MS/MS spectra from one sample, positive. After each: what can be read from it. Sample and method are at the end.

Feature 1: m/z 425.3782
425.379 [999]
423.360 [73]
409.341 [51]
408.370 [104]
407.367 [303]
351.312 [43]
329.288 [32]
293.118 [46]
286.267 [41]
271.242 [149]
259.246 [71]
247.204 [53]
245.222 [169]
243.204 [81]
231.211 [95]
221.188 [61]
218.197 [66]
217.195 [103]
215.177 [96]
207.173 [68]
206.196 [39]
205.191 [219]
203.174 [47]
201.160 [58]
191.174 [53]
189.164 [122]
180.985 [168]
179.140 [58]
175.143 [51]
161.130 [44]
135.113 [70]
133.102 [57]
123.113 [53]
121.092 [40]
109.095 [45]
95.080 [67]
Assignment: Composition C30H49O+; not identified further. Retention 389 s.

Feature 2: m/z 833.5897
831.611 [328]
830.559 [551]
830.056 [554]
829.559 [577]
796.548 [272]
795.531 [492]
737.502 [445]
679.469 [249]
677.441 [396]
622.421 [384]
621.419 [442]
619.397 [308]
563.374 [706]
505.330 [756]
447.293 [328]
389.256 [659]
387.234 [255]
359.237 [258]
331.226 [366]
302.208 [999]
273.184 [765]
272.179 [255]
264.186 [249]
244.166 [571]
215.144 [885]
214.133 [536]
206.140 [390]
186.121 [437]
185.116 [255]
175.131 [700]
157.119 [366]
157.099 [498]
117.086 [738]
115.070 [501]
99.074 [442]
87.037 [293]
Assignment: Tentatively the lipid PC 40:7 (C48H82NO8P, [M+H]+). The selected precursor is its M+1 isotope peak. Confidence 0.53. Retention 390 s.

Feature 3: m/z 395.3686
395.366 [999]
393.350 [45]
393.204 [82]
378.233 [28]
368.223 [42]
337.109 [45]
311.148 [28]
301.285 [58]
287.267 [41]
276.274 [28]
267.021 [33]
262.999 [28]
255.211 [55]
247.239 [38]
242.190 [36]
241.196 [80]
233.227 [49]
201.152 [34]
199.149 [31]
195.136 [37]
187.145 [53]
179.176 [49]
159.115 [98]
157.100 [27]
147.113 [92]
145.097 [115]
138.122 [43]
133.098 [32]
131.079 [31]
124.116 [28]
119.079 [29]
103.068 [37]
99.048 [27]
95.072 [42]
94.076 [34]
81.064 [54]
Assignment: Ion formula probably C29H47+. A better scan would help confirm this. Retention 401 s.

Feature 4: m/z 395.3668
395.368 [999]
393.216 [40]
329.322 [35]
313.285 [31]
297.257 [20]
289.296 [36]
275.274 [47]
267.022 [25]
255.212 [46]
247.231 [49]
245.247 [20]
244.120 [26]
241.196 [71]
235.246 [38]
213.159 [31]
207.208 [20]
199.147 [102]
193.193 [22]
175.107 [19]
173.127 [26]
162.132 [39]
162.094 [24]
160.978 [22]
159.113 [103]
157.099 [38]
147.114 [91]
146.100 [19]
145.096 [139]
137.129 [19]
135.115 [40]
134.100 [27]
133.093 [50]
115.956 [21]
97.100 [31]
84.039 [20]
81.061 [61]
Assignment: Ion formula probably C29H47+. A better scan would help confirm this. Retention 401 s.

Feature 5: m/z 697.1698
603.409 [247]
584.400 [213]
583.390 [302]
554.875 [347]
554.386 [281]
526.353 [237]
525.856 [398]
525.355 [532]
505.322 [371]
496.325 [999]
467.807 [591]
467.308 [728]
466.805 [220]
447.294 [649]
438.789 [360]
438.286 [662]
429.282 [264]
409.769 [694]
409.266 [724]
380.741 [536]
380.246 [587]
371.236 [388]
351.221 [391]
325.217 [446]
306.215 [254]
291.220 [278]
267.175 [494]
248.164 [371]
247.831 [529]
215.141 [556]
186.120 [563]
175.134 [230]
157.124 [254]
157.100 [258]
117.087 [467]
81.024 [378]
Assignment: Formula: undetermined. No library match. Retention 406 s.

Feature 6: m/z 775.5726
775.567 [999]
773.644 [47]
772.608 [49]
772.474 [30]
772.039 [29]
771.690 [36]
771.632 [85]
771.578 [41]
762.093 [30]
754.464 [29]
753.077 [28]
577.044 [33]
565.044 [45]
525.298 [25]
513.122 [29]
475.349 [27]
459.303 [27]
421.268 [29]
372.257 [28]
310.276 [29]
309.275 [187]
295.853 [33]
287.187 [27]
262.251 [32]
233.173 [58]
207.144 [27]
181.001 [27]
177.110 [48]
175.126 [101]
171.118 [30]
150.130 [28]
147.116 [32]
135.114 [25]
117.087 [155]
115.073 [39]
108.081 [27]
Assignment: Ion formula probably C44H80NaO9+. Another ion of the same compound would help confirm this. Retention 416 s.

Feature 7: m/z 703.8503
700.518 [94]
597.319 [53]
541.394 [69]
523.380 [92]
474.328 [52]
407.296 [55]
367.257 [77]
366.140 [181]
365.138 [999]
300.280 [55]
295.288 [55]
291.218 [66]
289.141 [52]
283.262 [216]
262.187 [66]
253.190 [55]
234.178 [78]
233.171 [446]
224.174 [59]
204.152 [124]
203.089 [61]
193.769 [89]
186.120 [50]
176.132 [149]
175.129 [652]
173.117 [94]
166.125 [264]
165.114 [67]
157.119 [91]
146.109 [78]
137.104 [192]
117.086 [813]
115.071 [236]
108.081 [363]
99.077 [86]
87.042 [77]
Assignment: Low-mass fragments fit 108.081 C7H10N+, 87.042 C4H7O2+. Formula: undetermined. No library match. Retention 421 s.

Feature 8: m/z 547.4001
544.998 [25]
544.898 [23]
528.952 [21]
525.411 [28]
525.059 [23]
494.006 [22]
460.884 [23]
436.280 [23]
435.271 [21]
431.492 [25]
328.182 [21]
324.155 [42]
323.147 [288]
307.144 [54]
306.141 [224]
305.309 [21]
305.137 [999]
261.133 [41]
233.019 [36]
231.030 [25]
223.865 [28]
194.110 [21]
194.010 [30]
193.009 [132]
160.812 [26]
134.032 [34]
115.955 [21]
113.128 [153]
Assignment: Tentatively Tris(2-ethylhexyl)trimellitate, CCCCC(CC)COC(=O)c1ccc(C(=O)OCC(CC)CCCC)c(C(=O)OCC(CC)CCCC)c1 or a related isomer (C33H54O6, [M+H]+). A better scan would help confirm this. Confidence 0.54. Retention 431 s.
Peak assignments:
- 323.147 C17H23O6+
- 305.137 C17H21O5+
- 261.133 C12H21O6+
Candidates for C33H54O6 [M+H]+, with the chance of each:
- Tris(2-ethylhexyl)trimellitate, CCCCC(CC)COC(=O)c1ccc(C(=O)OCC(CC)CCCC)c(C(=O)OCC(CC)CCCC)c1 (0.34)
- trioctyl benzene-1,2,4-tricarboxylate, CCCCCCCCOC(=O)c1ccc(C(=O)OCCCCCCCC)c(C(=O)OCCCCCCCC)c1 (0.15)
- CCCCCC(C)COC(=O)c1ccc(C(=O)OCCC(C)CCCC)c(C(=O)OCCCCC(C)CC)c1 (0.04)
- tris(2-methylheptyl) benzene-1,2,4-tricarboxylate, CCCCCC(C)COC(=O)c1ccc(C(=O)OCC(C)CCCCC)c(C(=O)OCC(C)CCCCC)c1 (0.04)
- trioctan-2-yl benzene-1,2,4-tricarboxylate, CCCCCCC(C)OC(=O)c1ccc(C(=O)OC(C)CCCCCC)c(C(=O)OC(C)CCCCCC)c1 (0.03)
- none of these (0.40)

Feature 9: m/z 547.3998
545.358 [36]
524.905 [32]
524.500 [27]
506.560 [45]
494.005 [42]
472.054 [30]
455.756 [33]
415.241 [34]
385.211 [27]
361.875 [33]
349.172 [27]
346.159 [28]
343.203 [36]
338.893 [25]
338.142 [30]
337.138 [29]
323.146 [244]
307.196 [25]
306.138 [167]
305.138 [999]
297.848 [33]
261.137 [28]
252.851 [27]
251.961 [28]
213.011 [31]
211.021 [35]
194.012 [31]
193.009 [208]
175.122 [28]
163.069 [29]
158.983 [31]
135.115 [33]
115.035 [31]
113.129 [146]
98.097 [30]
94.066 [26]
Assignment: Ion C33H55O6+, likely [M+H]+ of C33H54O6; structure open. A better scan would help confirm this. Confidence 0.89. Retention 431 s.
Peak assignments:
- 323.146 C17H23O6+
- 305.138 C17H21O5+
Candidates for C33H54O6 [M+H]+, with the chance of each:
- Tris(2-ethylhexyl)trimellitate, CCCCC(CC)COC(=O)c1ccc(C(=O)OCC(CC)CCCC)c(C(=O)OCC(CC)CCCC)c1 (0.28)
- trioctyl benzene-1,2,4-tricarboxylate, CCCCCCCCOC(=O)c1ccc(C(=O)OCCCCCCCC)c(C(=O)OCCCCCCCC)c1 (0.16)
- trioctan-2-yl benzene-1,2,4-tricarboxylate, CCCCCCC(C)OC(=O)c1ccc(C(=O)OC(C)CCCCCC)c(C(=O)OC(C)CCCCCC)c1 (0.03)
- none of these (0.53)

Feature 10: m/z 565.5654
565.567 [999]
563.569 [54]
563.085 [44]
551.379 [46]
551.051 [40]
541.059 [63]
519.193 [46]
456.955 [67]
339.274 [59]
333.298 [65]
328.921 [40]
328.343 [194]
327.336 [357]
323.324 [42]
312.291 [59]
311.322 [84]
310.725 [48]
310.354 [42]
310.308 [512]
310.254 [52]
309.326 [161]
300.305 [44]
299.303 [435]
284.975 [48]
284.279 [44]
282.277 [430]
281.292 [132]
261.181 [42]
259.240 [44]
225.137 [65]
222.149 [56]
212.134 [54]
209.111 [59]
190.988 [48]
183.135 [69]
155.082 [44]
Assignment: Ion formula probably C36H73N2O2+. Confidence 0.58. Retention 438 s.
Peak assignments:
- 565.567 C36H73N2O2+ precursor
- 327.336 C20H43N2O+
- 312.291 C19H38NO2+
- 310.308 C20H40NO+
- 309.326 C20H41N2+
- 299.303 C18H39N2O+
- 282.277 C18H36NO+
- 281.292 C18H37N2+
- 259.240 C19H31+
- 183.135 C11H19O2+
Candidates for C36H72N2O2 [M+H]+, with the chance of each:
- N-[2-(hexadecanoylamino)ethyl]octadecanamide, CCCCCCCCCCCCCCCCCC(=O)NCCNC(=O)CCCCCCCCCCCCCCC (0.38)
- N-[4-(hexadecanoylamino)butyl]hexadecanamide, CCCCCCCCCCCCCCCC(=O)NCCCCNC(=O)CCCCCCCCCCCCCCC (0.07)
- none of these (0.55)

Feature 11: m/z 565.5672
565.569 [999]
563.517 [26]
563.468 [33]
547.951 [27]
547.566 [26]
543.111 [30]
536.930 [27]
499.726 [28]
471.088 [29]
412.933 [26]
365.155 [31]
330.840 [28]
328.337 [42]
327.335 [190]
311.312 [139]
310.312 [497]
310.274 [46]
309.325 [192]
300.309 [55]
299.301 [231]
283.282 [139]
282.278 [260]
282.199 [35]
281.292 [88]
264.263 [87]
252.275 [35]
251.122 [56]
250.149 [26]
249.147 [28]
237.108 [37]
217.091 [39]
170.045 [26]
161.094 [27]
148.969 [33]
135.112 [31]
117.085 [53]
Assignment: Tentatively N-[2-(hexadecanoylamino)ethyl]octadecanamide, CCCCCCCCCCCCCCCCCC(=O)NCCNC(=O)CCCCCCCCCCCCCCC or a related isomer (C36H72N2O2, [M+H]+). Confidence 0.69. Retention 438 s.
Peak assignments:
- 565.569 C36H73N2O2+ precursor
- 327.335 C20H43N2O+
- 310.312 C20H40NO+
- 310.274 C19H36NO2+
- 309.325 C20H41N2+
- 299.301 C18H39N2O+
- 282.278 C18H36NO+
- 281.292 C18H37N2+
- 161.094 C11H13O+
- 135.112 C5H15N2O2+
Candidates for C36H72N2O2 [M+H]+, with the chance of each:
- N-[2-(hexadecanoylamino)ethyl]octadecanamide, CCCCCCCCCCCCCCCCCC(=O)NCCNC(=O)CCCCCCCCCCCCCCC (0.69)
- none of these (0.31)

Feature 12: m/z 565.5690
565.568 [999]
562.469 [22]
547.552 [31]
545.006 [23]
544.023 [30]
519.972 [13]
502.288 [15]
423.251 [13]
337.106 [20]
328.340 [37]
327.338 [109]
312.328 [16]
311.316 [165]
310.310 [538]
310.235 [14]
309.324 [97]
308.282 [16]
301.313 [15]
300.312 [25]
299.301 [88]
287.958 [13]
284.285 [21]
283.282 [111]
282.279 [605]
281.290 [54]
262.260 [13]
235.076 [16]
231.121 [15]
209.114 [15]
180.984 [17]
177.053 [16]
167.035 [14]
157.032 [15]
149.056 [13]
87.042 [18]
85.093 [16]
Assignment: [M+H]+ of C36H72N2O2; probably N-[2-(hexadecanoylamino)ethyl]octadecanamide, CCCCCCCCCCCCCCCCCC(=O)NCCNC(=O)CCCCCCCCCCCCCCC or a near isomer. Confidence 0.71. Retention 440 s.
Peak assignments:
- 565.568 C36H73N2O2+ precursor
- 547.552 C36H71N2O+ (H2O lost)
- 327.338 C20H43N2O+
- 310.310 C20H40NO+
- 309.324 C20H41N2+
- 282.279 C18H36NO+
Candidates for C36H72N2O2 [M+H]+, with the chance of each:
- N-[2-(hexadecanoylamino)ethyl]octadecanamide, CCCCCCCCCCCCCCCCCC(=O)NCCNC(=O)CCCCCCCCCCCCCCC (0.71)
- none of these (0.29)

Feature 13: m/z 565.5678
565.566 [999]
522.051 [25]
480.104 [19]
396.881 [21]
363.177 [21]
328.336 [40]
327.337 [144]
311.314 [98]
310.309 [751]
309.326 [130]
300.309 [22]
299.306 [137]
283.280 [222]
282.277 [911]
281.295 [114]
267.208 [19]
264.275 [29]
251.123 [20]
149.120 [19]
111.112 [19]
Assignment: [M+H]+ of C36H72N2O2; probably N-[2-(hexadecanoylamino)ethyl]octadecanamide, CCCCCCCCCCCCCCCCCC(=O)NCCNC(=O)CCCCCCCCCCCCCCC or a near isomer. Confidence 0.72. Retention 441 s.
Peak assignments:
- 565.566 C36H73N2O2+ precursor
- 327.337 C20H43N2O+
- 310.309 C20H40NO+
- 309.326 C20H41N2+
- 299.306 C18H39N2O+
- 282.277 C18H36NO+
- 281.295 C18H37N2+
Candidates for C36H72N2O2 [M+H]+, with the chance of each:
- N-[2-(hexadecanoylamino)ethyl]octadecanamide, CCCCCCCCCCCCCCCCCC(=O)NCCNC(=O)CCCCCCCCCCCCCCC (0.72)
- none of these (0.28)

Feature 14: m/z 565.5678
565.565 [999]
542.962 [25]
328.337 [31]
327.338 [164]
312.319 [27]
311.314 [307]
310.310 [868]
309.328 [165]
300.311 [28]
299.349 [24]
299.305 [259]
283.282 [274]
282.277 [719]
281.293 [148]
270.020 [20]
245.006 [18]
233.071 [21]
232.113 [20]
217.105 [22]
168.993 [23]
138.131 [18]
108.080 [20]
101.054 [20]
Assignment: [M+H]+ of C36H72N2O2; probably N-[2-(hexadecanoylamino)ethyl]octadecanamide, CCCCCCCCCCCCCCCCCC(=O)NCCNC(=O)CCCCCCCCCCCCCCC or a near isomer. Confidence 0.72. Retention 442 s.
Peak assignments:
- 565.565 C36H73N2O2+ precursor
- 327.338 C20H43N2O+
- 310.310 C20H40NO+
- 309.328 C20H41N2+
- 299.305 C18H39N2O+
- 282.277 C18H36NO+
- 281.293 C18H37N2+
Candidates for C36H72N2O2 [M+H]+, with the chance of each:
- N-[2-(hexadecanoylamino)ethyl]octadecanamide, CCCCCCCCCCCCCCCCCC(=O)NCCNC(=O)CCCCCCCCCCCCCCC (0.72)
- none of these (0.28)

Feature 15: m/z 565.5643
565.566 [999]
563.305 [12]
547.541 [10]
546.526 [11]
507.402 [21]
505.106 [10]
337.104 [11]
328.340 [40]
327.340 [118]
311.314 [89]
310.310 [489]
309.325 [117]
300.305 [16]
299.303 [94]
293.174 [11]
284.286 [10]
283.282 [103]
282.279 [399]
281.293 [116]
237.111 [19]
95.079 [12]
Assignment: [M+H]+ of C36H72N2O2; probably N-[2-(hexadecanoylamino)ethyl]octadecanamide, CCCCCCCCCCCCCCCCCC(=O)NCCNC(=O)CCCCCCCCCCCCCCC or a near isomer. Confidence 0.72. Retention 443 s.
Peak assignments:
- 565.566 C36H73N2O2+ precursor
- 310.310 C20H40NO+
- 309.325 C20H41N2+
- 299.303 C18H39N2O+
- 282.279 C18H36NO+
- 281.293 C18H37N2+
Candidates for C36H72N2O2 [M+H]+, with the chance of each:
- N-[2-(hexadecanoylamino)ethyl]octadecanamide, CCCCCCCCCCCCCCCCCC(=O)NCCNC(=O)CCCCCCCCCCCCCCC (0.72)
- none of these (0.28)

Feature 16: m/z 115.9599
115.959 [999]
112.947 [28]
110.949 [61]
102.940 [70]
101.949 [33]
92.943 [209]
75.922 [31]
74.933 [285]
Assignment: Likely inorganic or metal-containing ion. Confidence 0.80. Retention 446 s.

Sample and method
Source: Homo sapiens
Instrument: maXis
Clinical group: healthy
Material: skin
Study: DrugMetabolism
Keywords: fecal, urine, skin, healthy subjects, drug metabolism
